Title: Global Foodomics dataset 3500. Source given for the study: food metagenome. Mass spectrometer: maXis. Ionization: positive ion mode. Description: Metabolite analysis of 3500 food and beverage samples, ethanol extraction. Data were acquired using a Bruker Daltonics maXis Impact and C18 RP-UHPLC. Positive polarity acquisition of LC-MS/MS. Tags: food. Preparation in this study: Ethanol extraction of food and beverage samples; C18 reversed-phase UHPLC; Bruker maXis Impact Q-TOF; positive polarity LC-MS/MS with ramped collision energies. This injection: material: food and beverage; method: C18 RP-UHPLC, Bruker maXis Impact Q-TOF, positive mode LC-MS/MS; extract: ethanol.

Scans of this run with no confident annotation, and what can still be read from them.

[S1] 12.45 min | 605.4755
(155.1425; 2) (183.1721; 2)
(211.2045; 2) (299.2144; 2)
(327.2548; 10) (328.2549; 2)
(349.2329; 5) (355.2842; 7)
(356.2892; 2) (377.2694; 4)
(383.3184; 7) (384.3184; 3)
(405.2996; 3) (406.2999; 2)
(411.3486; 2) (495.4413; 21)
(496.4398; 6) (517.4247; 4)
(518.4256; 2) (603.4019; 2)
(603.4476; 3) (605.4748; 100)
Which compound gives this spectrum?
Composition C35H66NaO6+; not identified further. A better scan would help confirm this.

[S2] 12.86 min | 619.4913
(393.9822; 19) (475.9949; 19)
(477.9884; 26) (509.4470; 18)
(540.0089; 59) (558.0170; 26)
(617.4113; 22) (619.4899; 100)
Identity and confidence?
Composition C36H68NaO6+; not identified further. A better scan would help confirm this. Much of the strong signal is not assigned to this ion.

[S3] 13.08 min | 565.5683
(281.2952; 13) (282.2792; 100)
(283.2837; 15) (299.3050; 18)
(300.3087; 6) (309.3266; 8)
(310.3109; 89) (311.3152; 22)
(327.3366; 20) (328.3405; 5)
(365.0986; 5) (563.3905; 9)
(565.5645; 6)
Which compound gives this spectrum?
Peaks explained: 327.3366 C20H43N2O+, 310.3109 C20H40NO+, 282.2792 C18H36NO+. [M+H]+ of C36H72N2O2; a weak lead is N-[2-(hexadecanoylamino)ethyl]octadecanamide, CCCCCCCCCCCCCCCCCC(=O)NCCNC(=O)CCCCCCCCCCCCCCC or something close to it. Class: Fatty Acyls. Estimated probability 0.55.
Ranked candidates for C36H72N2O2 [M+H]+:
N-[2-(hexadecanoylamino)ethyl]octadecanamide, CCCCCCCCCCCCCCCCCC(=O)NCCNC(=O)CCCCCCCCCCCCCCC 0.55
something else 0.45

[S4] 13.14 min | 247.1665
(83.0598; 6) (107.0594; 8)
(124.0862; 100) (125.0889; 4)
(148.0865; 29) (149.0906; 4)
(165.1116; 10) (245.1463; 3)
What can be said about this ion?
Tentative composition C12H19N6+. Estimated probability 0.74.

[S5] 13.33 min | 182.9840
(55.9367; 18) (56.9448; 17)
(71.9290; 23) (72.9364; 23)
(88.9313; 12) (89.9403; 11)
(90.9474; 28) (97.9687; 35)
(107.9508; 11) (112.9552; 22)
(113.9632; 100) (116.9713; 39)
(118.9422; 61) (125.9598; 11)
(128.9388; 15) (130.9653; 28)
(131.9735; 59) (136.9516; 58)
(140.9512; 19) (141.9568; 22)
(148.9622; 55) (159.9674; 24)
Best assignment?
Reads as inorganic or metal-containing ion. Estimated probability 0.80.
